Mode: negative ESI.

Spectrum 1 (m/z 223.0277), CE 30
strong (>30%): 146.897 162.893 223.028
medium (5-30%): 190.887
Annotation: Reads as inorganic or metal-containing ion. Confidence 0.80. It comes off at 13.2 min.

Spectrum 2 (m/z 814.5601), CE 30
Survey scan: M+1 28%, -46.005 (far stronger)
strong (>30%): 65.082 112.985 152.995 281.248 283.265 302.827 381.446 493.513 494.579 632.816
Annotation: Ion formula probably C44H81NO10P-. Much of the strong signal is not assigned to this ion. It comes off at 13.7 min.

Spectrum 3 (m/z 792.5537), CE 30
strong (>30%): 255.232 [C16H31O2-] 269.249 [C17H33O2-] 283.265 [C18H35O2-] 302.834 311.296 [C20H39O2-]
medium (5-30%): 130.844 241.217 [C15H29O2-] 329.247 [C22H33O2-] 524.916 582.523
Annotation: Composition C45H79NO8P-; not identified further. A better scan would help confirm this. Confidence 0.96. The spectrum may be mixed. It comes off at 13.8 min.

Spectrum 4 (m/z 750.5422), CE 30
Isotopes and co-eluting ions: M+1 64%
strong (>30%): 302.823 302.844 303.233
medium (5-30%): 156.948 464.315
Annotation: A weak lead: PE O-38:5, C43H78NO7P, [M-H]-. Much of the strong signal is not assigned to this ion. It comes off at 13.8 min.

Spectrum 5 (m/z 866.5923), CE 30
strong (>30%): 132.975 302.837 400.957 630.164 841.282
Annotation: Ion formula probably C46H86NNaO10P-. This ion alone may not settle the call. Much of the strong signal is not assigned to this ion. It comes off at 13.8 min.

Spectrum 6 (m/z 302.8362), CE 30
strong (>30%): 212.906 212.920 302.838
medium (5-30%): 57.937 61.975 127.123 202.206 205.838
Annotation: Reads as inorganic or metal-containing ion. Confidence 0.65. The spectrum may be mixed. It comes off at 13.3 min.

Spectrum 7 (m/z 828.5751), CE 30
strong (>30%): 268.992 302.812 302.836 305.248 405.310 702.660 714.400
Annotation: Ion formula probably C45H83NO10P-. Much of the strong signal is not assigned to this ion. It comes off at 13.7 min.

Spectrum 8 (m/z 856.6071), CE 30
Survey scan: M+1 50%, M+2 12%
strong (>30%): 283.264 [C18H35O2-] 305.248 [C20H33O2-]
medium (5-30%): 62.073 300.708 302.820 302.841 307.263 701.777 702.263
weak (<5%): 647.105
Annotation: Probably PC 38:3, C46H86NO8P, as [M+HCOO]-. A better scan would help confirm this. Confidence 0.87. It comes off at 13.8 min.

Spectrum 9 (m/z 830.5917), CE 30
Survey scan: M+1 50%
strong (>30%): 281.248 [C18H33O2-]
medium (5-30%): 279.233 [C18H31O2-] 283.264 [C18H35O2-] 302.839
weak (<5%): 62.055 188.123 307.264 [C20H35O2-] 377.337 656.127 701.649
Annotation: Probably PC 36:2, C44H84NO8P, as [M+HCOO]-. A better scan would help confirm this. Confidence 0.75. It comes off at 13.8 min.

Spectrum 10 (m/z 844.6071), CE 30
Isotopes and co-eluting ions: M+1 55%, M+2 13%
strong (>30%): 281.248 [C18H33O2-] 295.264 [C19H35O2-]
medium (5-30%): 267.233 [C17H31O2-] 293.805 302.822 302.843 309.281 548.710 702.100 723.492
Annotation: Likely formula C45H86NO8P ([M+HCOO]-, ion C46H87NO10P-). Confidence 0.79. It comes off at 13.8 min.

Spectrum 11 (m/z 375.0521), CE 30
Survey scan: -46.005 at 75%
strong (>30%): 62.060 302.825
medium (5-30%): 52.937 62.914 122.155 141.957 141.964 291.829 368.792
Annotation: Reads as inorganic or metal-containing ion. Confidence 0.65. It comes off at 13.6 min.

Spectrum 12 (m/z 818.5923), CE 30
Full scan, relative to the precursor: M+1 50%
strong (>30%): 255.233 [C16H31O2-] 269.249 [C17H33O2-] 281.248 [C18H33O2-] 295.264 [C19H35O2-]
medium (5-30%): 94.967 168.042 [C4H11NO4P-] 224.069 [C7H15NO5P-] 241.217 [C15H29O2-] 302.828 579.012
Annotation: A weak lead: PC 35:1, C43H84NO8P, [M+HCOO]-. Confidence 0.55. It comes off at 13.5 min.

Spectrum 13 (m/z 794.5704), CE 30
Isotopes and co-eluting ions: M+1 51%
strong (>30%): 255.232 [C16H31O2-] 281.249 [C18H33O2-] 302.827 305.249 [C20H33O2-] 333.280 [C22H37O2-] 359.297
medium (5-30%): 88.913 142.042 309.280 [C20H37O2-] 387.922
Annotation: Probably PE 40:4, C45H82NO8P, as [M-H]-. Confidence 0.77. It comes off at 13.8 min.

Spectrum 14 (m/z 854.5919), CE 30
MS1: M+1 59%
strong (>30%): 283.264 [C18H35O2-] 302.824 303.232 [C20H31O2-]
medium (5-30%): 231.055 268.232 302.845 345.709 380.806 661.822 702.949
Annotation: Likely formula C46H84NO8P ([M+HCOO]-, ion C47H85NO10P-). Class: Glycerophospholipids. Confidence 0.79. It comes off at 13.3 min.

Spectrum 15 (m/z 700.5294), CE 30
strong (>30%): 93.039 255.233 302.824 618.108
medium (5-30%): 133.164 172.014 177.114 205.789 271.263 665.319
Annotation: Ion formula probably C39H75NO7P-. A better scan would help confirm this. Much of the strong signal is not assigned to this ion. It comes off at 13.6 min.

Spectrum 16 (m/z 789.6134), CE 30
strong (>30%): 152.995 [C3H6O5P-] 168.042 [C4H11NO4P-] 281.248 [C18H33O2-] 283.264 [C18H35O2-] 284.268 729.591 [C41H82N2O6P- loss of C2H4O2]
medium (5-30%): 78.958 282.253 302.836 510.552
Annotation: A weak lead: SM 36:1;O2, C41H83N2O6P, [M+CH3COO]-. Confidence 0.51. The spectrum may be mixed. It comes off at 13.5 min.

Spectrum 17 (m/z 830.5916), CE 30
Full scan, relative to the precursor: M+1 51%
strong (>30%): 279.233 [C18H31O2-] 281.248 [C18H33O2-]
medium (5-30%): 255.233 [C16H31O2-] 283.264 [C18H35O2-] 302.833 307.264 [C20H35O2-]
weak (<5%): 168.043 [C4H11NO4P-] 224.069 253.217 [C16H29O2-] 624.962
Annotation: A weak lead: PC 36:2, C44H84NO8P, [M+HCOO]-. Confidence 0.50. It comes off at 13.6 min.

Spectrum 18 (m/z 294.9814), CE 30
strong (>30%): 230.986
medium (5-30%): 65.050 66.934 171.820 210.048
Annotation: Reads as inorganic or metal-containing ion. Confidence 0.65. It comes off at 13.7 min.

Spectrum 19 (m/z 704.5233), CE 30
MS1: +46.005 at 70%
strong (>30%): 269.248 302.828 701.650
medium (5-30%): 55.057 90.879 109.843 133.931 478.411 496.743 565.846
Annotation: Ion formula probably C38H75NO8P-. Much of the strong signal is not assigned to this ion. It comes off at 13.2 min.

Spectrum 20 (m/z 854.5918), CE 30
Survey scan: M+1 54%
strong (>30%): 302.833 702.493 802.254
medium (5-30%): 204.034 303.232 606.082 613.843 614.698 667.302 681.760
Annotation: Ion formula probably C47H85NO10P-. Much of the strong signal is not assigned to this ion. It comes off at 13.8 min.

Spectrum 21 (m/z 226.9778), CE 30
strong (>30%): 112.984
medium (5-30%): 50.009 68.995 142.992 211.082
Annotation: Ion formula probably C4HF6O4-. It comes off at 13.2 min.

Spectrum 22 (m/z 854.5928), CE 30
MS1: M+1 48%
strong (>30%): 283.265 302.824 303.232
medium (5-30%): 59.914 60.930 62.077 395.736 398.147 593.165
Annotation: Ion formula probably C47H85NO10P-. A better scan would help confirm this. It comes off at 13.4 min.

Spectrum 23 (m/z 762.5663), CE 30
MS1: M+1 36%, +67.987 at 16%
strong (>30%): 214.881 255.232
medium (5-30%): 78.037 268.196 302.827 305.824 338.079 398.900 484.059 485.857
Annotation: Ion formula probably C41H81NO9P-. A better scan would help confirm this. Much of the strong signal is not assigned to this ion. It comes off at 13.7 min.

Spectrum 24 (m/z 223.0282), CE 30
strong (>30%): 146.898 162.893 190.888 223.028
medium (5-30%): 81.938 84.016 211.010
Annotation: Reads as inorganic or metal-containing ion. Confidence 0.65. It comes off at 13.8 min.

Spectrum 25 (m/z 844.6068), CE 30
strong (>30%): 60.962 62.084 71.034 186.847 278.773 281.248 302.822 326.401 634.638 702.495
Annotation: Ion formula probably C46H87NO10P-. Much of the strong signal is not assigned to this ion. It comes off at 13.4 min.

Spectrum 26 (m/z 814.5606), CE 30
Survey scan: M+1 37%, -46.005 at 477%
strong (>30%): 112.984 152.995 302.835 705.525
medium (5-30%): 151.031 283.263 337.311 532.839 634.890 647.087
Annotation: Ion formula probably C44H81NO10P-. Much of the strong signal is not assigned to this ion. It comes off at 13.5 min.

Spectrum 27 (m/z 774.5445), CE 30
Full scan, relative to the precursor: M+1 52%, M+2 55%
strong (>30%): 61.954 87.123 215.100 283.242 [C21H31-] 327.233 [C22H31O2-] 615.480 [C38H66NO3P-•]
medium (5-30%): 88.979 100.885 429.999 517.391
Annotation: Likely formula C45H78NO7P ([M-H]-, ion C45H77NO7P-). Confidence 0.74. It comes off at 13.5 min.

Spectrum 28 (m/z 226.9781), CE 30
strong (>30%): 112.984 [C2F3O2-]
medium (5-30%): 68.995
weak (<5%): 51.983 55.075 124.100 139.112 153.058 158.978 172.005 201.051
Annotation: Ion formula probably C4HF6O4-. A better scan would help confirm this. Confidence 0.69. It comes off at 13.4 min.

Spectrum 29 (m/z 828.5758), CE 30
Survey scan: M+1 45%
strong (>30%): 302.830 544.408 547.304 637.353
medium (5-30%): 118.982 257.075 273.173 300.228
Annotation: Ion formula probably C45H83NO10P-. Much of the strong signal is not assigned to this ion. It comes off at 13.5 min.

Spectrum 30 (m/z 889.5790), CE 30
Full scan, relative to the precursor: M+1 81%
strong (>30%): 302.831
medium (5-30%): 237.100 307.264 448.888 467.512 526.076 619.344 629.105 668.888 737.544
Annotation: Ion formula probably C47H86O13P-. A better scan would help confirm this. Much of the strong signal is not assigned to this ion. It comes off at 13.3 min.

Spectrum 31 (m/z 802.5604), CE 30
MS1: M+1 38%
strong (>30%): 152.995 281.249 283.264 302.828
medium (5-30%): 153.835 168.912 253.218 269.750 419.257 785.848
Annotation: Ion formula probably C43H81NO10P-. Much of the strong signal is not assigned to this ion. It comes off at 13.3 min.

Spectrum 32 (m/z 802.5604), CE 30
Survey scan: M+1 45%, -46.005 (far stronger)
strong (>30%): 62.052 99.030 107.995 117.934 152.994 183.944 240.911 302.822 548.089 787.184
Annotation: Ion formula probably C43H81NO10P-. Much of the strong signal is not assigned to this ion. It comes off at 13.7 min.

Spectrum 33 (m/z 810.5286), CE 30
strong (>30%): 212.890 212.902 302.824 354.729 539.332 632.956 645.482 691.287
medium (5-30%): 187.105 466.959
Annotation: Ion formula probably C44H77NO10P-. Much of the strong signal is not assigned to this ion. It comes off at 13.6 min.

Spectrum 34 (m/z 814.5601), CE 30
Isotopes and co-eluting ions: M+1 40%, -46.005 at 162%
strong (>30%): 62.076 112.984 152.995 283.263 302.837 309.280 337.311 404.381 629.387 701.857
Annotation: Ion formula probably C44H81NO10P-. It comes off at 13.3 min.

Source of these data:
MS platform: Thermo Q Exactive HF-X Orbitrap
Run type: pooled QC
Method: data-dependent MS2, negative mode
This injection: material: Hep3B Cells; chromatography: Reversed phase; Thermo Accucore C30 (150 x 2.1mm,2.6um)
Title: Hep3B PNPLA3 wild type and PNPLA3(I148M) lipidomics
